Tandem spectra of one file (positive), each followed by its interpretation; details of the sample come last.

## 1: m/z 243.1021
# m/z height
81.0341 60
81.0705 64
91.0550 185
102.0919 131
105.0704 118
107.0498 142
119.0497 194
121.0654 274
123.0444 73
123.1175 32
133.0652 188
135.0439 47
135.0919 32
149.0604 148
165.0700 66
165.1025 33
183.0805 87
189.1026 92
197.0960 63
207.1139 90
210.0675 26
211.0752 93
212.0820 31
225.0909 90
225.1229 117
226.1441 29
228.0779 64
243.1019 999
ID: [M+H]+ of C15H14O3; a weak lead is 3-[(E)-2-(3-hydroxyphenyl)ethenyl]-5-methoxyphenol, COc1cc(O)cc(C=Cc2cccc(O)c2)c1 or something close to it. tR 16.9 min.
Peak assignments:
81.0341 C5H5O+ (loss of C10H10O2)
81.0705 C6H9+ (loss of C9H6O3)
91.0550 C7H7+ (loss of C8H8O3)
105.0704 C8H9+ (loss of C7H6O3)
107.0498 C7H7O+ (loss of C8H8O2)
119.0497 C8H7O+ (loss of C7H8O2)
121.0654 C8H9O+ (loss of C7H6O2)
123.0444 C7H7O2+ (loss of C8H8O)
133.0652 C9H9O+ (loss of C6H6O2)
135.0439 C8H7O2+ (loss of C7H8O)
149.0604 C9H9O2+ (loss of C6H6O)
165.0700 C13H9+ (loss of C2H6O3)
183.0805 C13H11O+ (loss of C2H4O2)
243.1019 C15H15O3+ precursor

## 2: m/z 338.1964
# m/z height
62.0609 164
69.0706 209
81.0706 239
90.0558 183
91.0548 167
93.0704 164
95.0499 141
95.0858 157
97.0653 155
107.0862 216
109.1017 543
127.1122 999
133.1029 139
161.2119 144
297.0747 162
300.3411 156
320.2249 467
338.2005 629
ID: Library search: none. No formula scored well. Fragments with one fitting formula: 127.1122 C8H15O+, 109.1017 C8H13+, 107.0862 C8H11+, 97.0653 C6H9O+, 95.0858 C7H11+, 95.0499 C6H7O+, 93.0704 C7H9+, 91.0548 C7H7+, 90.0558 C3H8NO2+, 81.0706 C6H9+, 69.0706 C5H9+. tR 16.9 min.

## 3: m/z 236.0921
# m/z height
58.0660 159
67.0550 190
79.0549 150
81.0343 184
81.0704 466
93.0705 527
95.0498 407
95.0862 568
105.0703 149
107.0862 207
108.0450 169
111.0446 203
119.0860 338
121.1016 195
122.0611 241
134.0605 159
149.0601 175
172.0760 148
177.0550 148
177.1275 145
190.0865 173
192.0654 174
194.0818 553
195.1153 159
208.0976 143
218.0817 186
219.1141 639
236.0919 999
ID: Composition C12H14NO4+; not identified further. tR 16.8 min.
Peak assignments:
58.0660 C3H8N+ (loss of C9H6O4)
67.0550 C5H7+ (loss of C7H7NO4)
79.0549 C6H7+ (loss of C6H7NO4)
81.0343 C5H5O+ (loss of C7H9NO3)
81.0704 C6H9+ (loss of C6H5NO4)
93.0705 C7H9+ (loss of C5H5NO4)
95.0498 C6H7O+ (loss of C6H7NO3)
95.0862 C7H11+ (loss of C5H3NO4)
105.0703 C8H9+ (loss of C4H5NO4)
107.0862 C8H11+ (loss of C4H3NO4)
108.0450 C6H6NO+ (loss of C6H8O3)
111.0446 C6H7O2+ (loss of C6H7NO2)
119.0860 C9H11+ (loss of C3H3NO4)
121.1016 C9H13+ (loss of C3HNO4)
122.0611 C7H8NO+ (loss of C5H6O3)
134.0605 C8H8NO+ (loss of C4H6O3)
149.0601 C9H9O2+ (loss of C3H5NO2)
172.0760 C11H10NO+ (loss of CH2O2 + H2O)
177.0550 C10H9O3+ (loss of C2H5NO)
190.0865 C11H12NO2+ (loss of CH2O2)
194.0818 C10H12NO3+ (loss of C2H2O)
208.0976 C11H14NO3+ (loss of CO)
218.0817 C12H12NO3+ (loss of H2O)
236.0919 C12H14NO4+ precursor

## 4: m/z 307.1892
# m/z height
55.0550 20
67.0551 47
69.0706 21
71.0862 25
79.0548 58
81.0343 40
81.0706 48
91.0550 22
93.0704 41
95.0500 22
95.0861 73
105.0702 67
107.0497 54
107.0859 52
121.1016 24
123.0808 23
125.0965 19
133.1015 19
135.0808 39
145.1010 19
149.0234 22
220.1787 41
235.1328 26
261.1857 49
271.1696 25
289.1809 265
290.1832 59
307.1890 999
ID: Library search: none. No formula scored well. Losses from the precursor: CH2O2 to 261.1857. Fragments with one fitting formula: 135.0808 C9H11O+, 133.1015 C10H13+, 125.0965 C8H13O+, 123.0808 C8H11O+, 121.1016 C9H13+, 107.0859 C8H11+, 107.0497 C7H7O+, 105.0702 C8H9+, 95.0861 C7H11+, 95.0500 C6H7O+, 93.0704 C7H9+, 91.0550 C7H7+, 81.0706 C6H9+, 81.0343 C5H5O+, 79.0548 C6H7+, 71.0862 C5H11+, 69.0706 C5H9+, 67.0551 C5H7+. tR 16.8 min.

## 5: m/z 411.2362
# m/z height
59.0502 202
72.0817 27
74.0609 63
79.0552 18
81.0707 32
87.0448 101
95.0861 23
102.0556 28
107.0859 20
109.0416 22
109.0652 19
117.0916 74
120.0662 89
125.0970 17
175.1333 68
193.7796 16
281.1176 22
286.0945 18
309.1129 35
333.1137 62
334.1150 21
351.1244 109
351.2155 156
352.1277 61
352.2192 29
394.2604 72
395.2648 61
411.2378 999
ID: Likely formula C20H36O7 ([M+Na]+, ion C20H36NaO7+). tR 16.9 min.

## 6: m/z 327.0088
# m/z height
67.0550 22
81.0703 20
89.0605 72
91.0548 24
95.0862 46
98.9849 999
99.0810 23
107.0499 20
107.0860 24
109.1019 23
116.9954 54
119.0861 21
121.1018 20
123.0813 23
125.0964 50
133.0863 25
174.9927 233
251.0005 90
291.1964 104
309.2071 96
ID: Tentative composition C9H19Cl3O4P+. tR 16.9 min.

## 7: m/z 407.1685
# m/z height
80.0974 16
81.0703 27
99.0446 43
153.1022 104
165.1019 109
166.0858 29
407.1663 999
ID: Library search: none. No formula scored well. Fragments with one fitting formula: 99.0446 C5H7O2+, 81.0703 C6H9+. tR 16.9 min.

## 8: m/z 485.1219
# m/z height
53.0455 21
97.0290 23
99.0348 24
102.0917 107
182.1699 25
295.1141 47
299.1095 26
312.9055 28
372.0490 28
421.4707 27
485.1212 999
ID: Composition C23H26KO9+; not identified further. Another ion of the same compound would help confirm this. tR 16.9 min.

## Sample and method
Species: Cyrtopodium glutiniferum
Acquired on: Q Exactive Plus
Preparation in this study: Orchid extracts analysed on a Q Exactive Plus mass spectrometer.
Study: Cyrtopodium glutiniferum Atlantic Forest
